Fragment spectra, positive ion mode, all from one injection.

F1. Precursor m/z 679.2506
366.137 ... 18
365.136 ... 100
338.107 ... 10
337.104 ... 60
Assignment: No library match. Ranked ion formulas (unconfirmed): C40H39O10+ (96% of fragment height). Eluted at 0.1 min.

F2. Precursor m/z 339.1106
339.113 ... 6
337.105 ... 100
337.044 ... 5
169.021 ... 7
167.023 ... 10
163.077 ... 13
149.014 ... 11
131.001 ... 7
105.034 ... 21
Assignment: Tentatively Diethylene glycol dibenzoate, O=C(OCCOCCOC(=O)c1ccccc1)c1ccccc1 (C18H18O5, [M+Na]+). The selected precursor is its M+2 isotope peak. Eluted at 0.2 min.

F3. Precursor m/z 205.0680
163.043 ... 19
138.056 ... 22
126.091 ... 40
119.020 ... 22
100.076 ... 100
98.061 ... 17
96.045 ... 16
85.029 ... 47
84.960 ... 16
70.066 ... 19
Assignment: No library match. No confident formula. Eluted at 0.3 min.

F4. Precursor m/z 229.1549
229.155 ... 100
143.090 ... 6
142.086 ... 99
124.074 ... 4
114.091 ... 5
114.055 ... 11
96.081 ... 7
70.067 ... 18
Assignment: Tentatively Tmap, CC(C(=O)N1CCCC1C(=O)[O-])[N+](C)(C)C (C11H21N2O3, [M]+). Eluted at 0.3 min.
Candidates, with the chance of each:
Tmap, CC(C(=O)N1CCCC1C(=O)[O-])[N+](C)(C)C as [M]+, p=0.66
C[N+](C)(C)CCC(=O)N1CCCC1C(=O)O as [M]+ (in silico), p=0.03
none of these, p=0.31
Peak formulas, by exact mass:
229.155 C11H21N2O3+ precursor
142.086 C7H12NO2+ loss of C4H9NO
124.074 C7H10NO+
114.091 C6H12NO+
114.055 C5H8NO2+
96.081 C6H10N+
70.067 C4H8N+

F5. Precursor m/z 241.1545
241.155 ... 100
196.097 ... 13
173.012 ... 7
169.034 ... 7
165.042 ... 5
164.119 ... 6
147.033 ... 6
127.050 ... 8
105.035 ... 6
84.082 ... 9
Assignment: The ion is C12H21N2O3+. This scan alone may not settle the call. Eluted at 0.4 min.
Peak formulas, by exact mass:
241.155 C12H21N2O3+ precursor
196.097 C10H14NO3+ loss of C2H7N
127.050 C5H7N2O2+
105.035 C7H5O+
84.082 C5H10N+

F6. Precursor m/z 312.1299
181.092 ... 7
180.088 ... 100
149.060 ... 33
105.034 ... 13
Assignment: [M+H]+ of C12H17N5O5; a weak lead is N2,N2-Dimethylguanosine, CN(C)c1nc2c(ncn2C2OC(CO)C(O)C2O)c(=O)[nH]1 or something close to it. Eluted at 0.6 min.
Candidates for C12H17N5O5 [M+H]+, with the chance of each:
N2,N2-Dimethylguanosine, CN(C)c1nc2c(ncn2C2OC(CO)C(O)C2O)c(=O)[nH]1, p=0.48
none of these, p=0.52
Peak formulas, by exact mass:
180.088 C7H10N5O+
149.060 C9H9O2+
105.034 C7H5O+

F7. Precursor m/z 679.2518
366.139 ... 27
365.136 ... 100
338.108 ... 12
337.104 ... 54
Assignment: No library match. Ranked ion formulas (unconfirmed): C33H43O15+ (95% of fragment height). Eluted at 0.9 min.

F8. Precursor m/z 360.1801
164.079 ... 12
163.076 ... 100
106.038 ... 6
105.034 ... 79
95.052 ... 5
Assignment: Tentatively Di(propylene glycol) dibenzoate, CC(COCC(C)OC(=O)c1ccccc1)OC(=O)c1ccccc1 (C20H22O5, [M+NH4]+). Class: Benzene and substituted derivatives. Eluted at 1.2 min.
Candidates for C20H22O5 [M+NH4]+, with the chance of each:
Di(propylene glycol) dibenzoate, CC(COCC(C)OC(=O)c1ccccc1)OC(=O)c1ccccc1, p=0.63
2-(2-benzoyloxypropoxy)propyl benzoate, CC(COC(=O)c1ccccc1)OCC(C)OC(=O)c1ccccc1, p=0.14
2-(1-benzoyloxypropan-2-yloxy)propyl benzoate, CC(COC(=O)c1ccccc1)OC(C)COC(=O)c1ccccc1, p=0.06
3-(3-benzoyloxypropoxy)propyl benzoate, O=C(OCCCOCCCOC(=O)c1ccccc1)c1ccccc1, p=0.04
none of these, p=0.13
Peak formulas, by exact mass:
163.076 C10H11O2+
105.034 C7H5O+

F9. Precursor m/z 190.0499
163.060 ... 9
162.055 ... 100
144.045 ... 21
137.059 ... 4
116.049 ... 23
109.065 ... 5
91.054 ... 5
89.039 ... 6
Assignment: [M+H]+ of C10H7NO3, probably Kynurenic acid, O=C(O)c1cc(=O)c2ccccc2[nH]1. Class: Quinolines and derivatives. Eluted at 1.3 min.
Candidates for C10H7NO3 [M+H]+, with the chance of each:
Kynurenic acid, O=C(O)c1cc(=O)c2ccccc2[nH]1, p=0.78
8-hydroxy-2-quinolinecarboxylic acid, O=C(O)c1ccc2cccc(O)c2n1, p=0.05
none of these, p=0.17
Peak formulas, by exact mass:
162.055 C9H8NO2+ loss of CO
144.045 C9H6NO+ loss of CH2O2
116.049 C8H6N+ loss of C2H2O3
91.054 C7H7+ loss of C3HNO3
89.039 C7H5+

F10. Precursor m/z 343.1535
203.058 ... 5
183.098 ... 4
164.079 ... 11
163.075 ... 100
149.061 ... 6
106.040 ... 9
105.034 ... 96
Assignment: Tentatively Di(propylene glycol) dibenzoate, CC(COCC(C)OC(=O)c1ccccc1)OC(=O)c1ccccc1 (C20H22O5, [M+H]+). Class: Benzene and substituted derivatives. Eluted at 1.3 min.
Candidates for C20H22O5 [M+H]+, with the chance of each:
Di(propylene glycol) dibenzoate, CC(COCC(C)OC(=O)c1ccccc1)OC(=O)c1ccccc1, p=0.60
2-(2-benzoyloxypropoxy)propyl benzoate, CC(COC(=O)c1ccccc1)OCC(C)OC(=O)c1ccccc1, p=0.11
3-(3-benzoyloxypropoxy)propyl benzoate, O=C(OCCCOCCCOC(=O)c1ccccc1)c1ccccc1, p=0.10
2-(1-benzoyloxypropan-2-yloxy)propyl benzoate, CC(COC(=O)c1ccccc1)OC(C)COC(=O)c1ccccc1, p=0.09
none of these, p=0.10
Peak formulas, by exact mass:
163.075 C10H11O2+
105.034 C7H5O+

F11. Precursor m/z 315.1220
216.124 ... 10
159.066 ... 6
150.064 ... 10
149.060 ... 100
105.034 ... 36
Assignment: Tentatively Diethylene glycol dibenzoate, O=C(OCCOCCOC(=O)c1ccccc1)c1ccccc1 (C18H18O5, [M+H]+). Eluted at 1.7 min.
Candidates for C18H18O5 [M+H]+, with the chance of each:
Diethylene glycol dibenzoate, O=C(OCCOCCOC(=O)c1ccccc1)c1ccccc1, p=0.56
none of these, p=0.44
Peak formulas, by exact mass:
159.066 C7H11O4+
149.060 C9H9O2+
105.034 C7H5O+

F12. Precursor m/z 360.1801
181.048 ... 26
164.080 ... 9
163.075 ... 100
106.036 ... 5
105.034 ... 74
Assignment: Tentatively Di(propylene glycol) dibenzoate, CC(COCC(C)OC(=O)c1ccccc1)OC(=O)c1ccccc1 (C20H22O5, [M+NH4]+). Class: Benzene and substituted derivatives. Eluted at 1.8 min.
Candidates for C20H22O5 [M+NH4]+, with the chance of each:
Di(propylene glycol) dibenzoate, CC(COCC(C)OC(=O)c1ccccc1)OC(=O)c1ccccc1, p=0.62
2-(2-benzoyloxypropoxy)propyl benzoate, CC(COC(=O)c1ccccc1)OCC(C)OC(=O)c1ccccc1, p=0.14
2-(1-benzoyloxypropan-2-yloxy)propyl benzoate, CC(COC(=O)c1ccccc1)OC(C)COC(=O)c1ccccc1, p=0.06
3-(3-benzoyloxypropoxy)propyl benzoate, O=C(OCCCOCCCOC(=O)c1ccccc1)c1ccccc1, p=0.04
none of these, p=0.14
Peak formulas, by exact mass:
181.048 C9H9O4+
163.075 C10H11O2+
105.034 C7H5O+

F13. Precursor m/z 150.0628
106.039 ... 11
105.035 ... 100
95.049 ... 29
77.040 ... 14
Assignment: The ion is C9H9O2+. The selected precursor is its M+1 isotope peak. Eluted at 1.8 min.

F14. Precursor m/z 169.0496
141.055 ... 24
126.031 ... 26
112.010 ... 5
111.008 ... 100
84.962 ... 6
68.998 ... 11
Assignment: Tentatively 2,6-Dimethoxyquinone, COC1=CC(=O)C=C(OC)C1=O (C8H8O4, [M+H]+). Class: Organooxygen compounds. Eluted at 1.8 min.
Candidates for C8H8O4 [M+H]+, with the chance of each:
2,6-Dimethoxyquinone, COC1=CC(=O)C=C(OC)C1=O, p=0.60
2,5-Dimethoxy-1,4-benzoquinone, COC1=CC(=O)C(OC)=CC1=O, p=0.14
4,5-dimethoxycyclohexa-3,5-diene-1,2-dione, COC1=CC(=O)C(=O)C=C1OC, p=0.05
3,5-dimethoxycyclohexa-3,5-diene-1,2-dione, COC1=CC(=O)C(=O)C(OC)=C1, p=0.04
none of these, p=0.17
Peak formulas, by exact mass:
141.055 C7H9O3+ loss of CO
111.008 C5H3O3+ loss of C3H6O
68.998 C3HO2+

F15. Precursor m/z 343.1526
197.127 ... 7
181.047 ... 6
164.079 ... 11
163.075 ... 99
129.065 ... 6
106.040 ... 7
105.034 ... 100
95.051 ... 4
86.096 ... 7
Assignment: Tentatively Di(propylene glycol) dibenzoate, CC(COCC(C)OC(=O)c1ccccc1)OC(=O)c1ccccc1 (C20H22O5, [M+H]+). Class: Benzene and substituted derivatives. Eluted at 1.8 min.
Candidates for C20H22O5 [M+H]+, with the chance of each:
Di(propylene glycol) dibenzoate, CC(COCC(C)OC(=O)c1ccccc1)OC(=O)c1ccccc1, p=0.60
2-(2-benzoyloxypropoxy)propyl benzoate, CC(COC(=O)c1ccccc1)OCC(C)OC(=O)c1ccccc1, p=0.11
3-(3-benzoyloxypropoxy)propyl benzoate, O=C(OCCCOCCCOC(=O)c1ccccc1)c1ccccc1, p=0.10
2-(1-benzoyloxypropan-2-yloxy)propyl benzoate, CC(COC(=O)c1ccccc1)OC(C)COC(=O)c1ccccc1, p=0.09
none of these, p=0.10
Peak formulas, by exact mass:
163.075 C10H11O2+
105.034 C7H5O+

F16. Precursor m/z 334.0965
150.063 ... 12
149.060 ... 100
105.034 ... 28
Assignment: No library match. No confident formula. Eluted at 2.0 min.

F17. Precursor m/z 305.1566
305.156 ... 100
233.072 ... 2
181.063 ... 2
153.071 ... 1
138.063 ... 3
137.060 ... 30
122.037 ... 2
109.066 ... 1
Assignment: [M+Na]+ of C12H26O7, probably Hexaethylene glycol, OCCOCCOCCOCCOCCOCCO. Another ion of the same compound would help confirm this. Eluted at 2.0 min.
Peak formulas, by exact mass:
305.156 C12H26NaO7+ precursor
137.060 C8H9O2+
109.066 C7H9O+

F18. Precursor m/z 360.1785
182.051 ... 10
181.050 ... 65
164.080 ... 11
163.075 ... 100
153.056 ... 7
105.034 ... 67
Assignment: Tentatively Di(propylene glycol) dibenzoate, CC(COCC(C)OC(=O)c1ccccc1)OC(=O)c1ccccc1 (C20H22O5, [M+NH4]+). Class: Benzene and substituted derivatives. Eluted at 2.3 min.
Candidates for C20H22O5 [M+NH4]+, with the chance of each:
Di(propylene glycol) dibenzoate, CC(COCC(C)OC(=O)c1ccccc1)OC(=O)c1ccccc1, p=0.60
2-(2-benzoyloxypropoxy)propyl benzoate, CC(COC(=O)c1ccccc1)OCC(C)OC(=O)c1ccccc1, p=0.14
2-(1-benzoyloxypropan-2-yloxy)propyl benzoate, CC(COC(=O)c1ccccc1)OC(C)COC(=O)c1ccccc1, p=0.06
3-(3-benzoyloxypropoxy)propyl benzoate, O=C(OCCCOCCCOC(=O)c1ccccc1)c1ccccc1, p=0.04
none of these, p=0.16
Peak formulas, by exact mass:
181.050 C9H9O4+
163.075 C10H11O2+
153.056 C8H9O3+
105.034 C7H5O+

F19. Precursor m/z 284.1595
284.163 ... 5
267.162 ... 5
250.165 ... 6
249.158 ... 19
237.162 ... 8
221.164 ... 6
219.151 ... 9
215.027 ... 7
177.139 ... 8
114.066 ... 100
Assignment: Tentative composition C13H22N3O4+. Another ion of the same compound would help confirm this. Eluted at 2.4 min.
Peak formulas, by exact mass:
177.139 C11H17N2+
114.066 C4H8N3O+

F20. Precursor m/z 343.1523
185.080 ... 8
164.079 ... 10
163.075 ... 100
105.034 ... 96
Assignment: Tentatively Di(propylene glycol) dibenzoate, CC(COCC(C)OC(=O)c1ccccc1)OC(=O)c1ccccc1 (C20H22O5, [M+H]+). Class: Benzene and substituted derivatives. Eluted at 2.4 min.
Candidates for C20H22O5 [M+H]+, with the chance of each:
Di(propylene glycol) dibenzoate, CC(COCC(C)OC(=O)c1ccccc1)OC(=O)c1ccccc1, p=0.61
2-(2-benzoyloxypropoxy)propyl benzoate, CC(COC(=O)c1ccccc1)OCC(C)OC(=O)c1ccccc1, p=0.11
3-(3-benzoyloxypropoxy)propyl benzoate, O=C(OCCCOCCCOC(=O)c1ccccc1)c1ccccc1, p=0.10
2-(1-benzoyloxypropan-2-yloxy)propyl benzoate, CC(COC(=O)c1ccccc1)OC(C)COC(=O)c1ccccc1, p=0.09
none of these, p=0.09
Peak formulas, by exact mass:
185.080 C9H13O4+
163.075 C10H11O2+
105.034 C7H5O+

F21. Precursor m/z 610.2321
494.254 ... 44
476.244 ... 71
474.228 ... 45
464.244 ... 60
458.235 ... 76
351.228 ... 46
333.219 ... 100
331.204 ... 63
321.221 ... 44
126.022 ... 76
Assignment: C26H44NO11S2+; most likely C26H43NO11S2 as [M+H]+. No structure assigned. Another ion of the same compound would help confirm this. Eluted at 2.5 min.
Peak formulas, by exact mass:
351.228 C24H31O2+
333.219 C24H29O+
331.204 C24H27O+
126.022 C2H8NO3S+

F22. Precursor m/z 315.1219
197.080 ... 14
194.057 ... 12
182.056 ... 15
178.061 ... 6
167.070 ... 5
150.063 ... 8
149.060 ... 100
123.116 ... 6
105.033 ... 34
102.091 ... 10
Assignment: [M+H]+ of C18H18O5, probably Diethylene glycol dibenzoate, O=C(OCCOCCOC(=O)c1ccccc1)c1ccccc1. Class: Benzene and substituted derivatives. Eluted at 2.5 min.
Candidates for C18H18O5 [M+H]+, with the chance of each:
Diethylene glycol dibenzoate, O=C(OCCOCCOC(=O)c1ccccc1)c1ccccc1, p=0.85
none of these, p=0.15
Peak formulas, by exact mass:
197.080 C10H13O4+
167.070 C9H11O3+
149.060 C9H9O2+
105.033 C7H5O+ benzoyl

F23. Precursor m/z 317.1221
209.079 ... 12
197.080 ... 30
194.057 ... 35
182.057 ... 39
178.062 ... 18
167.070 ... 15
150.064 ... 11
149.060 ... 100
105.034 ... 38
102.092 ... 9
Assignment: Tentative composition C14H21O8+. This spectrum alone may not be enough to confirm it. Eluted at 2.5 min.
Peak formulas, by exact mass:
209.079 C11H13O4+
197.080 C10H13O4+
167.070 C9H11O3+
149.060 C9H9O2+
105.034 C7H5O+

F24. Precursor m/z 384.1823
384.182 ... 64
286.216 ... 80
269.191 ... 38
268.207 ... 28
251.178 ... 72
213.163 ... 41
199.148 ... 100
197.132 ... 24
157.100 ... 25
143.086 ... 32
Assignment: C19H30NO5S+; most likely C19H29NO5S as [M+H]+. No structure assigned. Class: Steroids and steroid derivatives. Eluted at 2.7 min.
Peak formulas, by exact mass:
384.182 C19H30NO5S+ precursor
286.216 C19H28NO+ loss of H2O4S
269.191 C16H29OS+
268.207 C16H30NS+
213.163 C16H21+
199.148 C15H19+
197.132 C15H17+
157.100 C12H13+
143.086 C11H11+

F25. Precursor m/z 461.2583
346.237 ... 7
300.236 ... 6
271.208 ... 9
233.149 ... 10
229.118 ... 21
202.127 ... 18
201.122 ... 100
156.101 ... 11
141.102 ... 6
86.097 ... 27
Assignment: C20H37N4O8+; most likely C20H36N4O8 as [M+H]+. No structure assigned. This scan alone may not settle the call. Eluted at 2.7 min.
Peak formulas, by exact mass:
233.149 C10H21N2O4+
229.118 C10H17N2O4+
201.122 C9H17N2O3+
156.101 C8H14NO2+
141.102 C7H13N2O+
86.097 C5H12N+

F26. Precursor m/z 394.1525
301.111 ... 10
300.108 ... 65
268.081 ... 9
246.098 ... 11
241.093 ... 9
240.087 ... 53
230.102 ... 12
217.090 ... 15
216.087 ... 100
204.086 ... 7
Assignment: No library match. Ranked ion formulas (unconfirmed): C16H28NO8S+ (93% of fragment height). Eluted at 2.8 min.

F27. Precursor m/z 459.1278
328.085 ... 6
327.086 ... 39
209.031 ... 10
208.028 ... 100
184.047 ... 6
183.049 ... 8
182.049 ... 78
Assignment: [M+H]+ of C16H22N6O8S, probably CSc1nc(NC(=O)NC(C(=O)O)C(C)O)c2ncn(C3OC(CO)C(O)C3O)c2n1. Class: Purine nucleosides. Eluted at 2.8 min.
Candidates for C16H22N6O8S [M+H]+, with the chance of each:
CSc1nc(NC(=O)NC(C(=O)O)C(C)O)c2ncn(C3OC(CO)C(O)C3O)c2n1, p=0.74
none of these, p=0.26
Peak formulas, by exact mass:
327.086 C11H15N6O4S+
184.047 C5H6N5O3+

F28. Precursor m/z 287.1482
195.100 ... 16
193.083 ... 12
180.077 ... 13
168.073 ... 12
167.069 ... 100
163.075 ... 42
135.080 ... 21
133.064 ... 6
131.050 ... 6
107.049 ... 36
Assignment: Tentatively COc1cc(CCCO)cc(OC)c1OC(CO)CO (C14H22O6, [M+H]+). Class: Benzene and substituted derivatives. Eluted at 2.8 min.
Candidates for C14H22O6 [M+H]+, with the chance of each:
COc1cc(CCCO)cc(OC)c1OC(CO)CO, p=0.65
none of these, p=0.35
Peak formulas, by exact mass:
195.100 C11H15O3+ loss of C3H8O3
167.069 C9H11O3+
135.080 C9H11O+
133.064 C9H9O+
131.050 C9H7O+
107.049 C7H7O+

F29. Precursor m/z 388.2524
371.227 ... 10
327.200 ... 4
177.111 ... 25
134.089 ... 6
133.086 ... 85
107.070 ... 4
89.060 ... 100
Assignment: [M+NH4]+ of C16H34O9, probably Octaethylene glycol, OCCOCCOCCOCCOCCOCCOCCOCCO. Class: Organooxygen compounds. Eluted at 2.8 min.
Candidates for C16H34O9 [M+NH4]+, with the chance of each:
Octaethylene glycol, OCCOCCOCCOCCOCCOCCOCCOCCO, p=0.89
none of these, p=0.11
Peak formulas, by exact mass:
371.227 C16H35O9+ loss of NH3
327.200 C14H31O8+ loss of C2H7NO
177.111 C8H17O4+
133.086 C6H13O3+
107.070 C4H11O3+
89.060 C4H9O2+

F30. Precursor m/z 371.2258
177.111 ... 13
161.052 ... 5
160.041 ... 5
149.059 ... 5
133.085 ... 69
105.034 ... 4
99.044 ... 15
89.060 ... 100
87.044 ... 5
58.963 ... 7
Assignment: [M+H]+ of C16H34O9, probably Octaethylene glycol, OCCOCCOCCOCCOCCOCCOCCOCCO. Class: Organooxygen compounds. Eluted at 2.8 min.
Candidates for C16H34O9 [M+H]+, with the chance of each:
Octaethylene glycol, OCCOCCOCCOCCOCCOCCOCCOCCO, p=0.90
none of these, p=0.10
Peak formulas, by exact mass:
177.111 C8H17O4+
149.059 C9H9O2+
133.085 C6H13O3+
105.034 C7H5O+
99.044 C5H7O2+
89.060 C4H9O2+
87.044 C4H7O2+

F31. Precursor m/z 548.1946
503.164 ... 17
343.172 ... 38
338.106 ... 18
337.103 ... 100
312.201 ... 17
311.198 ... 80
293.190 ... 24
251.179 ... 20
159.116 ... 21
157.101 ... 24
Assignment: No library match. Ranked ion formulas (unconfirmed): C23H34NO14+ (96% of fragment height). The first would be C23H30O14 as [M+NH4]+. Under C23H34NO14+: main product ions: 343.172 C17H27O7+, 337.103 C20H17O5+, 311.198 C21H27O2+, 293.190 C21H25O+, 251.179 C19H23+, 159.116 C12H15+, 157.101 C12H13+. Eluted at 2.9 min.

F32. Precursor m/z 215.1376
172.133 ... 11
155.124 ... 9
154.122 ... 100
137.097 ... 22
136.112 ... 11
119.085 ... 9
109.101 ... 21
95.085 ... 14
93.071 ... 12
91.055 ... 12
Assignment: Tentative composition C10H19N2O3+. Eluted at 2.9 min.
Candidates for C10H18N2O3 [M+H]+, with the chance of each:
2-[1-[(carbamoylamino)methyl]cyclohexyl]acetic acid, NC(=O)NCC1(CC(=O)O)CCCCC1, p=0.23
none of these, p=0.77
Peak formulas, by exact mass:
172.133 C9H18NO2+ loss of HNCO
154.122 C9H16NO+ loss of CH3NO2
137.097 C9H13O+ loss of CH6N2O2
136.112 C9H14N+ loss of CH5NO3
119.085 C9H11+ loss of CH8N2O3
109.101 C8H13+
95.085 C7H11+
93.071 C7H9+
91.055 C7H7+

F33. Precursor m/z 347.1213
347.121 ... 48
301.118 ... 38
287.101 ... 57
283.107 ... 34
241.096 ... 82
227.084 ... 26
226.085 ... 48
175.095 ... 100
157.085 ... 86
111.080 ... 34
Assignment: Tentative composition C17H19N2O6+. Eluted at 3.0 min.
Peak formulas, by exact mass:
347.121 C17H19N2O6+ precursor
301.118 C16H17N2O4+ loss of CH2O2
287.101 C15H15N2O4+ loss of C2H4O2
283.107 C16H15N2O3+ loss of CH2O2 + H2O
241.096 C14H13N2O2+
227.084 C13H11N2O2+
226.085 C14H12NO2+
157.085 C8H13O3+
111.080 C7H11O+

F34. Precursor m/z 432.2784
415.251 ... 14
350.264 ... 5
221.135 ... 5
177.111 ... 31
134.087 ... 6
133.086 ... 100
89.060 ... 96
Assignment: [M+NH4]+ of C18H38O10, probably Nonaethylene glycol, OCCOCCOCCOCCOCCOCCOCCOCCOCCO. Class: Organooxygen compounds. Eluted at 3.0 min.
Candidates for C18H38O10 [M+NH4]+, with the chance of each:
Nonaethylene glycol, OCCOCCOCCOCCOCCOCCOCCOCCOCCO, p=0.86
none of these, p=0.14
Peak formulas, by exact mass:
415.251 C18H39O10+ loss of NH3
177.111 C8H17O4+
133.086 C6H13O3+
89.060 C4H9O2+

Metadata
Species: Homo sapiens
Mass spectrometer: maXis
Preparation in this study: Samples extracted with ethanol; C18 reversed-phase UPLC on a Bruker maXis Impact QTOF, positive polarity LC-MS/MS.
Material: feces
Method: C18 RP-UPLC maXis Impact positive mode
Clinical group: healthy late preterm infant
Tags: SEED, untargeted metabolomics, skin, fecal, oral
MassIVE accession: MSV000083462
